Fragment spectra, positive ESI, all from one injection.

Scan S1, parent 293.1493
293.1513  100% C15H21N2O4+ precursor; 114.0555  21% C5H8NO2+; 96.0451  14% C5H6NO+; 70.0660  13% C4H8N+; 116.0712  12% C5H10NO2+; 147.0923  8% C9H11N2+; 276.1343  7%; 152.1073  5% C9H14NO+; 150.0919  4% C9H12NO+; 83.0499  4% C5H7O+; 219.1136  4% C12H15N2O2+ loss of C3H6O2; 149.1079  3% C9H13N2+; 247.1097  3% C13H15N2O3+ loss of C2H6O; 86.0973  3% C5H12N+; 81.0344  3% C5H5O+; 198.1128  3% C10H16NO3+ loss of C5H5NO; 275.1414  2%; 136.0761  2% C8H10NO+; 84.0452  2% C4H6NO+; 275.1066  2%; 110.0719  2%; 248.0931  2% C13H14NO4+ loss of C2H7N
Result: Best ion formula, uncertain: C15H21N2O4+. This scan alone may not settle the call. Estimated probability 0.83. Eluted at 6.9 min.

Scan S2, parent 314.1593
314.1621  100% C15H24NO6+ precursor; 169.0696  12%; 168.0661  10% C8H10NO3+; 86.0972  10% C5H12N+; 70.0660  6% C4H8N+; 296.1502  5% C15H22NO5+ loss of H2O; 72.0815  5% C4H10N+; 268.1579  5%; 268.1382  4%; 173.0927  4%; 122.0605  3% C7H8NO+; 197.1291  3%; 140.0709  2% C7H10NO2+; 183.1136  2%; 126.0554  2% C6H8NO2+; 171.1137  2%; 201.0878  2%; 116.0711  2% C5H10NO2+; 197.0641  2%; 169.1334  2%; 98.0969  2% C6H12N+; 267.1345  1%
Result: Best ion formula, uncertain: C15H24NO6+. This spectrum alone may not be enough to confirm it. Estimated probability 0.55. Eluted at 6.9 min.

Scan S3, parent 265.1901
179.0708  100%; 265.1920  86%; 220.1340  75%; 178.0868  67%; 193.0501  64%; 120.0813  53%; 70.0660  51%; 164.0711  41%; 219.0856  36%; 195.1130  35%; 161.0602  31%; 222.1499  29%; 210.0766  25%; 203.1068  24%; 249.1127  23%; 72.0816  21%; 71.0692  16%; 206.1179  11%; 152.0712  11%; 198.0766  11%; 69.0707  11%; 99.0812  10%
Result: Precursor loses C2H7N to 220.1340, C3H9N to 206.1179. Low-mass fragments fit 152.0712 C8H10NO2+, 120.0813 C8H10N+, 99.0812 C6H11O+, 72.0816 C4H10N+, 70.0660 C4H8N+, 69.0707 C5H9+. Possible markers: 120.0813 (phenylalanine immonium), 70.0660 (proline immonium). Formula: undetermined. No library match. Eluted at 6.9 min.

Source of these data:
Source given for the study: cereal vinegar sediment (food)
Acquired on: Q Exactive HF-X
Material: cereal vinegar sediment
Method: positive mode, HSS T3, Q Exactive HF-X
Extract: 80% methanol
Data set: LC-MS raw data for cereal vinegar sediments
